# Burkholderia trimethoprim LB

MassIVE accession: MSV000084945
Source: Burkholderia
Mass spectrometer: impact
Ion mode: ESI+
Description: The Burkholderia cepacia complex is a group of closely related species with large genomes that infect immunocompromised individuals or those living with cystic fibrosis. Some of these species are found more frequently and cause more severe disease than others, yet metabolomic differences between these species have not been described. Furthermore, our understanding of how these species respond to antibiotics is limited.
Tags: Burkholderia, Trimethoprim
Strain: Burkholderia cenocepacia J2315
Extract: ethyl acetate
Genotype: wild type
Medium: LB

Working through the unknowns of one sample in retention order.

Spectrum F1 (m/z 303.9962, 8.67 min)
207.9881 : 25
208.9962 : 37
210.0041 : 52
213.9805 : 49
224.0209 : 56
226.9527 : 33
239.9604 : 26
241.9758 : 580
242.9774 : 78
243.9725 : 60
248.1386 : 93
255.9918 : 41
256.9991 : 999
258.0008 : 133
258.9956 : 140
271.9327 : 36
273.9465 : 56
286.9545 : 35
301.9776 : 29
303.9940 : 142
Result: Formula candidates: C10H10NO6S2+ 0.30.

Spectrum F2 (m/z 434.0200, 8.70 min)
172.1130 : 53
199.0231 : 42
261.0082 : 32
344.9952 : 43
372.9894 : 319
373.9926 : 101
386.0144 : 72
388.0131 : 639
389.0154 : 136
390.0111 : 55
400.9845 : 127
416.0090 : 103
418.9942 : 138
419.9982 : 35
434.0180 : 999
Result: Losses from the precursor: CH2O2 to 388.0131, CH4S to 386.0144.

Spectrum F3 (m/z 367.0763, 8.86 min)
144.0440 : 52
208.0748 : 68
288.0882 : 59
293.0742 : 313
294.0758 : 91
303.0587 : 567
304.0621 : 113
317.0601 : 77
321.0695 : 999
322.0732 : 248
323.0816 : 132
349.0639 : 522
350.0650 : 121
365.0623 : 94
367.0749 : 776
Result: Ion C19H15N2O4S+, likely [M+H]+ of C19H14N2O4S; structure open. (p = 0.86).
Fragment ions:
  367.0749 C19H15N2O4S+ (precursor)
  349.0639 C19H13N2O3S+
  321.0695 C18H13N2O2S+
  303.0587 C18H11N2OS+
  293.0742 C17H13N2OS+
  208.0748 C14H10NO+
  144.0440 C9H6NO+

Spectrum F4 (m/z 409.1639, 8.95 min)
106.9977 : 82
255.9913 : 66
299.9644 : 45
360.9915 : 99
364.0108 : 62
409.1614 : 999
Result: The ion is C22H26NaO6+. Another ion of the same compound would help confirm this.

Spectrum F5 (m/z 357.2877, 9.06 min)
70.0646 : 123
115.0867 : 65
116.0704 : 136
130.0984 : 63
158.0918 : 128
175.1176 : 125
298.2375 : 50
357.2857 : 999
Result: Tentatively Arg-C12:0, CCCCCCCCCCCC(=O)NC(CCCNC(=N)N)C(=O)O or a related isomer (C18H36N4O3, [M+H]+). (p = 0.67).
Candidates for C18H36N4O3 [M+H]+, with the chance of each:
  Arg-C12:0, CCCCCCCCCCCC(=O)NC(CCCNC(=N)N)C(=O)O, p=67%
  something else, p=33%
Fragment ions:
  357.2857 C18H37N4O3+ (precursor)
  298.2375 C17H32NO3+
  158.0918 C6H12N3O2+
  116.0704 C5H10NO2+
  115.0867 C5H11N2O+
  70.0646 C4H8N+

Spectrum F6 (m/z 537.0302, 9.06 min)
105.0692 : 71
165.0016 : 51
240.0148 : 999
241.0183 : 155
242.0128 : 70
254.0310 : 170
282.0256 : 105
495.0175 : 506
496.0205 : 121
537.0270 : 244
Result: Losses from the precursor: C2H2O to 495.0175. Fragments with one fitting formula: 105.0692 C8H9+.

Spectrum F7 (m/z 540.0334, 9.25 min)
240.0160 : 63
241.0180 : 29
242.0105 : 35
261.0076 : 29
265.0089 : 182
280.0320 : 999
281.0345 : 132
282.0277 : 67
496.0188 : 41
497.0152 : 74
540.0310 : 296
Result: Formula candidates: C25H20BrClN3O4+ 0.09.

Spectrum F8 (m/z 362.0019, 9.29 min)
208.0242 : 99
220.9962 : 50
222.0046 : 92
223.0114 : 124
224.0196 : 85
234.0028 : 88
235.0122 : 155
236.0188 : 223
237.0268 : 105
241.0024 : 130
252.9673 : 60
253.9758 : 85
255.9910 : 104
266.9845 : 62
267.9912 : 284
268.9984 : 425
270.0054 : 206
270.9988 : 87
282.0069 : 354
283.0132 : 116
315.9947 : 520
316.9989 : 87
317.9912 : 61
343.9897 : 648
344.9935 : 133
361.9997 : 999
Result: Likely metal adduct ion. (p = 0.61)

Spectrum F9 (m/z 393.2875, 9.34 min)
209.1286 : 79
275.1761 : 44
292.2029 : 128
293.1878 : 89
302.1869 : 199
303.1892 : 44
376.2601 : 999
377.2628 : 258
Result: Tentatively CC(C)(C)C(=O)Nc1cc(NC(=O)C(C)(C)C)cc(NC(=O)C(C)(C)C)c1 or a related isomer (C21H33N3O3, [M+NH4]+). (p = 0.52).
Candidates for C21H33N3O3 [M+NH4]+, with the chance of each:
  CC(C)(C)C(=O)Nc1cc(NC(=O)C(C)(C)C)cc(NC(=O)C(C)(C)C)c1, p=43%
  N-[3,5-bis(2-methylbutanoylamino)phenyl]-2-methylbutanamide, CCC(C)C(=O)Nc1cc(NC(=O)C(C)CC)cc(NC(=O)C(C)CC)c1, p=5%
  something else, p=52%
Fragment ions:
  376.2601 C21H34N3O3+
  302.1869 C19H26O3+•
  292.2029 C18H28O3+•
  209.1286 C11H17N2O2+

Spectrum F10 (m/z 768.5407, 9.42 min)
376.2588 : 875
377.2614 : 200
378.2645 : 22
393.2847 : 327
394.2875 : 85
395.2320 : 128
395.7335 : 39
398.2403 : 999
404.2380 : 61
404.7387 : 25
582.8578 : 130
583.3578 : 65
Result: Tentatively CC(C)(C)C(=O)Nc1cc(NC(=O)C(C)(C)C)cc(NC(=O)C(C)(C)C)c1 (C21H33N3O3, [2M+NH4]+). Another ion of the same compound would help confirm this. (p = 0.60).
Fragment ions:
  583.3578 C31H47N6O5+
  404.2380 C30H30N+
  395.2320 C24H31N2O3+
  393.2847 C21H37N4O3+
  376.2588 C21H34N3O3+

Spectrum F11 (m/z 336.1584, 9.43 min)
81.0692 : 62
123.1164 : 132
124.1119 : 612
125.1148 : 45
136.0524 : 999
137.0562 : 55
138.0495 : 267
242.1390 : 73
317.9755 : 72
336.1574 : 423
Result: Tentative composition C15H27ClNO5+. (p = 0.50).
Candidates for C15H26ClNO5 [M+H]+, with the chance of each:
  CC1(C)CC(OC(=O)CCC(=O)O)CC(C)(C)N1OCCCl (in silico), p=15%
  something else, p=85%
Fragment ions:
  336.1574 C15H27ClNO5+ (precursor)
  242.1390 C12H20NO4+
  136.0524 C5H11ClNO+
  124.1119 C8H14N+
  123.1164 C9H15+
  81.0692 C6H9+

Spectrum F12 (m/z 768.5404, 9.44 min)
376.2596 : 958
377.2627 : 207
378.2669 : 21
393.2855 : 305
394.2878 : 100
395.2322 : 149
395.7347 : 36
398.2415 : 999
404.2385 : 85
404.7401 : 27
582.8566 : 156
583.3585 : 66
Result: Tentatively CC(C)(C)C(=O)Nc1cc(NC(=O)C(C)(C)C)cc(NC(=O)C(C)(C)C)c1 (C21H33N3O3, [2M+NH4]+). Another ion of the same compound would help confirm this. (p = 0.60).
Fragment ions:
  583.3585 C31H47N6O5+
  404.2385 C19H30N7O3+
  395.2322 C24H31N2O3+
  393.2855 C21H37N4O3+
  376.2596 C21H34N3O3+

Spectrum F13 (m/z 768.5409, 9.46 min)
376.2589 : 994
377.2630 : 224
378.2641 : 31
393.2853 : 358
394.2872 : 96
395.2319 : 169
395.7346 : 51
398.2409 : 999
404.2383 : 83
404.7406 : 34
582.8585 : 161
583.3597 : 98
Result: Tentatively CC(C)(C)C(=O)Nc1cc(NC(=O)C(C)(C)C)cc(NC(=O)C(C)(C)C)c1 (C21H33N3O3, [2M+NH4]+). Another ion of the same compound would help confirm this. (p = 0.53).
Fragment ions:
  583.3597 C31H47N6O5+
  395.2319 C24H31N2O3+
  393.2853 C21H37N4O3+
  376.2589 C21H34N3O3+

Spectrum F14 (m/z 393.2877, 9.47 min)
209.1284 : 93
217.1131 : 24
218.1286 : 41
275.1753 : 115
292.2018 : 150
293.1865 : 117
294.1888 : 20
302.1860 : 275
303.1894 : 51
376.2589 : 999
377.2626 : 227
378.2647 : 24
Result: Tentatively CC(C)(C)C(=O)Nc1cc(NC(=O)C(C)(C)C)cc(NC(=O)C(C)(C)C)c1 or a related isomer (C21H33N3O3, [M+NH4]+). Class: Benzene and substituted derivatives. (p = 0.52).
Candidates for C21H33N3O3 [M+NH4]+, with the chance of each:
  CC(C)(C)C(=O)Nc1cc(NC(=O)C(C)(C)C)cc(NC(=O)C(C)(C)C)c1, p=43%
  N-[3,5-bis(2-methylbutanoylamino)phenyl]-2-methylbutanamide, CCC(C)C(=O)Nc1cc(NC(=O)C(C)CC)cc(NC(=O)C(C)CC)c1, p=5%
  something else, p=52%
Fragment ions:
  376.2589 C21H34N3O3+
  293.1865 C16H25N2O3+
  292.2018 C16H26N3O2+
  275.1753 C16H23N2O2+
  218.1286 C12H16N3O+
  209.1284 C11H17N2O2+

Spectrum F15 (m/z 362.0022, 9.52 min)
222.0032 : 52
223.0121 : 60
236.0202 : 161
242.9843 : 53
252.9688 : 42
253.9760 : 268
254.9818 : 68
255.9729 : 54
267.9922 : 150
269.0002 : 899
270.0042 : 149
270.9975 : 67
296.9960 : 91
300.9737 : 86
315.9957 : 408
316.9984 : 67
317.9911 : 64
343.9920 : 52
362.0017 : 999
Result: Likely metal adduct ion. (p = 0.56)

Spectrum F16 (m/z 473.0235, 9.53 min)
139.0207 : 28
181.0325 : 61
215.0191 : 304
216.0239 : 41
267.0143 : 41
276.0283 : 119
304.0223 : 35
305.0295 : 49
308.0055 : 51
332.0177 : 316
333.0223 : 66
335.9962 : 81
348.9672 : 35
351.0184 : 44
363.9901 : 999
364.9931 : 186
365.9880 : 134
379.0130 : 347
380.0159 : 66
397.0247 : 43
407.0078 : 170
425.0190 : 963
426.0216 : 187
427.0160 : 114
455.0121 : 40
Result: Probably not a sample metabolite as such: iron adduct ion, FeC14H20NO12Na+. (p = 0.61)

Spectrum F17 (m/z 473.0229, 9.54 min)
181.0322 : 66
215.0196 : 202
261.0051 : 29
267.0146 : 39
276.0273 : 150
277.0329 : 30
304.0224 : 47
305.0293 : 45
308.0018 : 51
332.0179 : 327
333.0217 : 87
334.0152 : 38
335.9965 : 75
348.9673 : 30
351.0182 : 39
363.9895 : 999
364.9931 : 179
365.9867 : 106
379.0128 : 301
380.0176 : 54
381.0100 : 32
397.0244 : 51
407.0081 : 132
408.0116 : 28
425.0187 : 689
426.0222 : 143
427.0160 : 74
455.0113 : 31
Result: Probably not a sample metabolite as such: iron adduct ion, FeC14H20NO12Na+. (p = 0.61)

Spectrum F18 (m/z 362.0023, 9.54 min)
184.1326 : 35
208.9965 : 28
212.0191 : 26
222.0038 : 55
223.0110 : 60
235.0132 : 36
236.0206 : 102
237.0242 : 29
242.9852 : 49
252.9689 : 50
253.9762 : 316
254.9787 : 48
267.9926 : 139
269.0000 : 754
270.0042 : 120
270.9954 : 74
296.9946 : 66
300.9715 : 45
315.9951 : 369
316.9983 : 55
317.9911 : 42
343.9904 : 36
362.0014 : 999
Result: Likely metal adduct ion. (p = 0.56)

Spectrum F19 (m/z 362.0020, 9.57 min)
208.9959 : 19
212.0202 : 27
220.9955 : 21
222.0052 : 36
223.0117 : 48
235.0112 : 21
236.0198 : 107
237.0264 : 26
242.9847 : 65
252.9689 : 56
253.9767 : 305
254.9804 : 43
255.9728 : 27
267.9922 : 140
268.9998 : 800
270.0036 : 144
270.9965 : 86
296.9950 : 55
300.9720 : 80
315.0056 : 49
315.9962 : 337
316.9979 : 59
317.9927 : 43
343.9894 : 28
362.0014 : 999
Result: Likely metal adduct ion. (p = 0.56)
